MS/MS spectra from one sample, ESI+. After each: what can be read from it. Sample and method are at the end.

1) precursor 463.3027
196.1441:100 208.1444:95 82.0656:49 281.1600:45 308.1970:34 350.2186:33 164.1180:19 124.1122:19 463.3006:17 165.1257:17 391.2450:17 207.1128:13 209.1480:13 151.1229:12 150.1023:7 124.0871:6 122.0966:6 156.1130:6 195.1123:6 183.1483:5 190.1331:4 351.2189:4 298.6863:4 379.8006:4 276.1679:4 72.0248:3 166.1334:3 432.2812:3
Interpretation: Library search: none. Formula: undetermined. Small ions: 164.1180 C9H14N3+, 156.1130 C7H14N3O+, 151.1229 C9H15N2+, 150.1023 C8H12N3+, 124.1122 C8H14N+, 124.0871 C6H10N3+, 122.0966 C8H12N+, 82.0656 C5H8N+. It comes off at 0.8 min.

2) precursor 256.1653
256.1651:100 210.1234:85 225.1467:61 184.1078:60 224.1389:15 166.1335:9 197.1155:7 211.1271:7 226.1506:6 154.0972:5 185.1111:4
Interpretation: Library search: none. Formula: undetermined. Small ions: 166.1335 C9H16N3+, 154.0972 C7H12N3O+. It comes off at 0.8 min.

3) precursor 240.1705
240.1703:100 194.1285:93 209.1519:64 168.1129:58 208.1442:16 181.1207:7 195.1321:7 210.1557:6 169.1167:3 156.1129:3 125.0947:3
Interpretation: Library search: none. Formula: undetermined. Small ions: 168.1129 C8H14N3O+. It comes off at 0.8 min.

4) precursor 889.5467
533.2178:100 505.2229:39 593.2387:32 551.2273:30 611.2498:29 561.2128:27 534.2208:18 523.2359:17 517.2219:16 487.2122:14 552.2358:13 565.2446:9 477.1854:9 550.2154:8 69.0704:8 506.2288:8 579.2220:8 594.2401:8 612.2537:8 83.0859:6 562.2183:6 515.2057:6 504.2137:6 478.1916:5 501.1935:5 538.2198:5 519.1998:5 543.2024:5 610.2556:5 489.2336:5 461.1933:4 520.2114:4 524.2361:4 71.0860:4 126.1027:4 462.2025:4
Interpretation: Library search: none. Formula: undetermined. Small ions: 83.0859 C6H11+, 69.0704 C5H9+. It comes off at 0.8 min.

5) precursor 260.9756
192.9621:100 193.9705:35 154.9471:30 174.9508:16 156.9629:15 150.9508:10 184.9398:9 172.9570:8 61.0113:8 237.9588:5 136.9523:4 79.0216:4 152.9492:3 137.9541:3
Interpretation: Reads as inorganic or metal-containing ion. It comes off at 0.9 min.

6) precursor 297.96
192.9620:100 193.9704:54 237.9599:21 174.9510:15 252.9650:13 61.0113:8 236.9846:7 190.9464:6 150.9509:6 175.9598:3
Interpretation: Reads as inorganic or metal-containing ion. It comes off at 0.9 min.

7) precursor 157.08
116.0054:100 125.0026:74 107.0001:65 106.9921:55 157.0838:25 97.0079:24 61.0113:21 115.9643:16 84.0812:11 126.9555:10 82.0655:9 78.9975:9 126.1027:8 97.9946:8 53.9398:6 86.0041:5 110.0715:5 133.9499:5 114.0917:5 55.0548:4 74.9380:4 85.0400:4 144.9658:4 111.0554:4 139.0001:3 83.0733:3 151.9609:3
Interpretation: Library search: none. Formula: undetermined. Small ions: 84.0812 C5H10N+, 82.0655 C5H8N+. It comes off at 1.0 min.

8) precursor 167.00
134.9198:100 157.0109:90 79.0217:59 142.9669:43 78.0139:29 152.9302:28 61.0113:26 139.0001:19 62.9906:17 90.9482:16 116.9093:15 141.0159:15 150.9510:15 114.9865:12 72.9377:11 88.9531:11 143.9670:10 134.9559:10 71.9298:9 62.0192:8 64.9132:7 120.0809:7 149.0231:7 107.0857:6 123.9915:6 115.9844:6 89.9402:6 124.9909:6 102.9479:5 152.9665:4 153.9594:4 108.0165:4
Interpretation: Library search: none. Formula: undetermined. It comes off at 1.1 min.

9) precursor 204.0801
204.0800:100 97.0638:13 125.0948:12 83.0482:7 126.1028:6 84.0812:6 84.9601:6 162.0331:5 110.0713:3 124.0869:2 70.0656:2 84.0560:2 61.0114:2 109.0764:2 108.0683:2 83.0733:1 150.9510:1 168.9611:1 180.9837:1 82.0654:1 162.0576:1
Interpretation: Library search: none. Formula: undetermined. Small ions: 126.1028 C6H12N3+, 124.0869 C6H10N3+, 110.0713 C5H8N3+, 109.0764 C6H9N2+, 84.0812 C5H10N+, 82.0654 C5H8N+, 70.0656 C4H8N+. Possible markers: 110.0713 (histidine immonium), 84.0812 (lysine or pipecolate immonium), 70.0656 (proline immonium). It comes off at 1.1 min.

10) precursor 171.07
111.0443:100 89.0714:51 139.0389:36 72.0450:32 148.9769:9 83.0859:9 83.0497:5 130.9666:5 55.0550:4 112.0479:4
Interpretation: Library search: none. Formula: undetermined. Small ions: 83.0859 C6H11+. It comes off at 1.1 min.

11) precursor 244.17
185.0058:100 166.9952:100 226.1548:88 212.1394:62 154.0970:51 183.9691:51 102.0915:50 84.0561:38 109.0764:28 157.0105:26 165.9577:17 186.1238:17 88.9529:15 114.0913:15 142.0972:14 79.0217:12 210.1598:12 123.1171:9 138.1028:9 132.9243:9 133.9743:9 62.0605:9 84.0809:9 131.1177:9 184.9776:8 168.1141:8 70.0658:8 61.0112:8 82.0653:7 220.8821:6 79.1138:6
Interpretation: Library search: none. Formula: undetermined. Small ions: 123.1171 C9H15+, 114.0913 C6H12NO+, 84.0809 C5H10N+, 82.0653 C5H8N+, 70.0658 C4H8N+, 62.0605 C2H8NO+. It comes off at 1.1 min.

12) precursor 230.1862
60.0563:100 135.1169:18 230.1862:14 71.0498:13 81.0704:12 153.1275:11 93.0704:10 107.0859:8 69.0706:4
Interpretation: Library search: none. Formula: undetermined. Small ions: 153.1275 C10H17O+, 81.0704 C6H9+, 71.0498 C4H7O+. It comes off at 1.2 min.

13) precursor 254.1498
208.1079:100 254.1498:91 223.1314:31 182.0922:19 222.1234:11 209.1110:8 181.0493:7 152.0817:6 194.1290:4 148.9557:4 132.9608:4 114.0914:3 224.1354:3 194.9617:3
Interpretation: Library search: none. Formula: undetermined. Small ions: 152.0817 C7H10N3O+. It comes off at 1.2 min.

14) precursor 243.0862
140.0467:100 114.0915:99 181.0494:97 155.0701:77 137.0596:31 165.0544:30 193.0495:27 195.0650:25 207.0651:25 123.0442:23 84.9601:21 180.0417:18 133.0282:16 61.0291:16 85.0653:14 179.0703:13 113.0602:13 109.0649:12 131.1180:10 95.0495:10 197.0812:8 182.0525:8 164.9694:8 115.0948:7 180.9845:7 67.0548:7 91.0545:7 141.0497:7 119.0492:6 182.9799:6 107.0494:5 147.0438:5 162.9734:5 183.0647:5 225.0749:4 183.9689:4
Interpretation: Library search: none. Formula: undetermined. Small ions: 123.0442 C7H7O2+, 113.0602 C6H9O2+, 109.0649 C7H9O+, 107.0494 C7H7O+, 95.0495 C6H7O+, 91.0545 C7H7+, 85.0653 C5H9O+, 67.0548 C5H7+, 61.0291 C2H5O2+. It comes off at 1.2 min.

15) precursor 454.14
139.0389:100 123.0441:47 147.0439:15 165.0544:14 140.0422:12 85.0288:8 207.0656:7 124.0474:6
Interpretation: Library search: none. Formula: undetermined. Small ions: 123.0441 C7H7O2+, 85.0288 C4H5O2+. It comes off at 1.2 min.

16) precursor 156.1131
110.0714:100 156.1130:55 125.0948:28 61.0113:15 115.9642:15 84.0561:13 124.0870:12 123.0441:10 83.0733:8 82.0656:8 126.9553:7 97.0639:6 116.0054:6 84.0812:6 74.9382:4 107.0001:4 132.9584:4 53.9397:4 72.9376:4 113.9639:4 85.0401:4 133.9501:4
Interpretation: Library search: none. Formula: undetermined. Small ions: 124.0870 C6H10N3+, 110.0714 C5H8N3+, 84.0812 C5H10N+, 82.0656 C5H8N+. Possible markers: 110.0714 (histidine immonium). It comes off at 1.3 min.

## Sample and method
Organism: Euphorbiaceae
Mass spectrometer: Q-Exactive Plus
Study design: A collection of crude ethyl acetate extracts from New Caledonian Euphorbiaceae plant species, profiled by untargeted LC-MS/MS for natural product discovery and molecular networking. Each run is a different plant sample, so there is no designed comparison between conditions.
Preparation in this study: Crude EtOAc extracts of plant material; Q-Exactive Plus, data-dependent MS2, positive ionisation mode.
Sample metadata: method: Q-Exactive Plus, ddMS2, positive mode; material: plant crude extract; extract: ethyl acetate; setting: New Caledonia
Dataset: New Caledonian Euphorbiaceae part1
Tags: euphorbiaceae, new-caledonia
